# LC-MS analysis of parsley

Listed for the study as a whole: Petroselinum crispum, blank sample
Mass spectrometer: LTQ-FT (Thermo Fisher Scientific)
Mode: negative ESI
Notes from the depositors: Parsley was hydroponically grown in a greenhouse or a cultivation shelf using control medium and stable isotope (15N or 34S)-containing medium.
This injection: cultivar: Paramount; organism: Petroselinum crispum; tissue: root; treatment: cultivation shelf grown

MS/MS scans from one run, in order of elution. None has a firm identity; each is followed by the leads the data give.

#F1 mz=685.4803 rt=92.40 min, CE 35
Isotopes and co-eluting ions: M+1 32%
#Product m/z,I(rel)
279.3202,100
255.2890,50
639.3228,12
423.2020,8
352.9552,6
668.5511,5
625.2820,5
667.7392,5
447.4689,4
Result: Best ion formula, uncertain: C38H70O8P-. This scan alone may not settle the call. Much of the strong signal is not assigned to this ion.

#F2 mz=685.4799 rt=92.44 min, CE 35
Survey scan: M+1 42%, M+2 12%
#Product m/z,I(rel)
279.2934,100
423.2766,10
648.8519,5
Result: Tentative formulas, best first: C40H65N2O7- (score 0.30, explains 43%).

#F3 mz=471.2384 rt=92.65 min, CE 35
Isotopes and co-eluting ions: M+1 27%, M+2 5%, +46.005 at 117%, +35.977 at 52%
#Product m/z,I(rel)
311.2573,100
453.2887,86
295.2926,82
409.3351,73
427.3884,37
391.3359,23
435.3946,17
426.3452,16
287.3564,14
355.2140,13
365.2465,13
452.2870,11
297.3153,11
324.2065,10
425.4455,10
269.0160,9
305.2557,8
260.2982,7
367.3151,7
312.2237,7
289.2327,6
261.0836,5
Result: Best ion formula, uncertain: C27H35O7-. Much of the strong signal is not assigned to this ion.

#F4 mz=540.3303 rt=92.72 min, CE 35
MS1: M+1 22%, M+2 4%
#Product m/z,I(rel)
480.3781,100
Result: Best ion formula, uncertain: C25H51NO9P-. This scan alone may not settle the call. Much of the strong signal is not assigned to this ion.

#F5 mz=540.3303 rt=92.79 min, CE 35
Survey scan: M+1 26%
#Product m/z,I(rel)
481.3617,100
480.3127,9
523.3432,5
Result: Best ion formula, uncertain: C25H51NO9P-.

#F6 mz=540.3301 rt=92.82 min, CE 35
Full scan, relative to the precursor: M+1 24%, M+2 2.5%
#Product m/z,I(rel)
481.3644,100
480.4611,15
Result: Best ion formula, uncertain: C25H51NO9P-.

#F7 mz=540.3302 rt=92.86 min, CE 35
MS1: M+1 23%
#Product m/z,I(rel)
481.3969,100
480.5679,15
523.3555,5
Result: Best ion formula, uncertain: C25H51NO9P-. Much of the strong signal is not assigned to this ion.

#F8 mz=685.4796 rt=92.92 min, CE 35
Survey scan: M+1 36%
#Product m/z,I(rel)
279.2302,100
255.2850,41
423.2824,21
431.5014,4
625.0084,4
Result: Best ion formula, uncertain: C38H70O8P-.

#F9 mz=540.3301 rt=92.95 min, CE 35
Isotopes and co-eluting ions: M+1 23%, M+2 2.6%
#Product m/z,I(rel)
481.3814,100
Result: Best ion formula, uncertain: C25H51NO9P-. This scan alone may not settle the call. Much of the strong signal is not assigned to this ion.

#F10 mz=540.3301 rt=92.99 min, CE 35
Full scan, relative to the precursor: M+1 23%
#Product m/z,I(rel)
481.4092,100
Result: Best ion formula, uncertain: C25H51NO9P-. Much of the strong signal is not assigned to this ion.

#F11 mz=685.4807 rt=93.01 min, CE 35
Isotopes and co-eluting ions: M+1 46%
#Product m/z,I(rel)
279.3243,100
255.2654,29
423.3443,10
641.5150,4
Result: The ion is C38H70O8P-. This scan alone may not settle the call. Much of the strong signal is not assigned to this ion.

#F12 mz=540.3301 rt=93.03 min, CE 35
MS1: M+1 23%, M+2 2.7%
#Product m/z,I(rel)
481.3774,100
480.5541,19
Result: Best ion formula, uncertain: C25H51NO9P-. Much of the strong signal is not assigned to this ion.

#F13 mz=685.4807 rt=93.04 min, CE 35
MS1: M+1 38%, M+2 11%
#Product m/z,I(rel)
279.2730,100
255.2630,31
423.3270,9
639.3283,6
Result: The ion is C38H70O8P-. This scan alone may not settle the call. Much of the strong signal is not assigned to this ion.

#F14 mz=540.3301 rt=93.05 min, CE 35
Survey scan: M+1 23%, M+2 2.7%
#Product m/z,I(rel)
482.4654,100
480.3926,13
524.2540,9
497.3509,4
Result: Best ion formula, uncertain: C25H51NO9P-. This scan alone may not settle the call. Much of the strong signal is not assigned to this ion.

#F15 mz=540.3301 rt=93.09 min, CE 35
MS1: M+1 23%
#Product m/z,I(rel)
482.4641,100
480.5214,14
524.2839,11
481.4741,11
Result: Best ion formula, uncertain: C25H51NO9P-. Much of the strong signal is not assigned to this ion.

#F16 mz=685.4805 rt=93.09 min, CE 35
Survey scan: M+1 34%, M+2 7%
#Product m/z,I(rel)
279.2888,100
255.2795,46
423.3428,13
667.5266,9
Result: The ion is C38H70O8P-. This scan alone may not settle the call. Much of the strong signal is not assigned to this ion.

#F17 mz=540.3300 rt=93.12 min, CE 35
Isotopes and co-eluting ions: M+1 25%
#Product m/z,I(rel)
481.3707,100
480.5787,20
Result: Best ion formula, uncertain: C25H51NO9P-. Much of the strong signal is not assigned to this ion.

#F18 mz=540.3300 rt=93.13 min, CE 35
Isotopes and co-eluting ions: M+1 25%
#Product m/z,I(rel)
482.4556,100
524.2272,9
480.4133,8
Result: Best ion formula, uncertain: C25H51NO9P-. This scan alone may not settle the call. Much of the strong signal is not assigned to this ion.

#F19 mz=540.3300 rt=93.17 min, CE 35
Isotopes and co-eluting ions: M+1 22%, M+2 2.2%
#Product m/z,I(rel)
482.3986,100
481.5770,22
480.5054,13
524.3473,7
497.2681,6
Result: Best ion formula, uncertain: C25H51NO9P-. This scan alone may not settle the call. Much of the strong signal is not assigned to this ion.

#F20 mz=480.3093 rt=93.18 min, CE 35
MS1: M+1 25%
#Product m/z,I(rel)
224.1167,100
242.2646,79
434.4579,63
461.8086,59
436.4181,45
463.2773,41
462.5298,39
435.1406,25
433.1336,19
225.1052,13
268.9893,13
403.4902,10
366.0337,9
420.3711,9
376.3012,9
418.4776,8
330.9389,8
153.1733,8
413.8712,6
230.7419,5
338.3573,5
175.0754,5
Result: Best ion formula, uncertain: C23H47NO7P-. This scan alone may not settle the call. Much of the strong signal is not assigned to this ion.

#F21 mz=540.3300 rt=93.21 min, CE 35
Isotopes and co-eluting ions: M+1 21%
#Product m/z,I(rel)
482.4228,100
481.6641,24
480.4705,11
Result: Best ion formula, uncertain: C25H51NO9P-. This scan alone may not settle the call. Much of the strong signal is not assigned to this ion.

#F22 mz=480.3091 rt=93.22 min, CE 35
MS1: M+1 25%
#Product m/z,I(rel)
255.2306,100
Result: [M-H]- of C25H43N3O6; a weak lead is P-Ara-C, CCCCCCCCCCCCCCCC(=O)OCC1OC(n2ccc(N)nc2=O)C(O)C1O or something close to it.
Ranked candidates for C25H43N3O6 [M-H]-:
P-Ara-C, CCCCCCCCCCCCCCCC(=O)OCC1OC(n2ccc(N)nc2=O)C(O)C1O (0.59)
none of these (0.41)
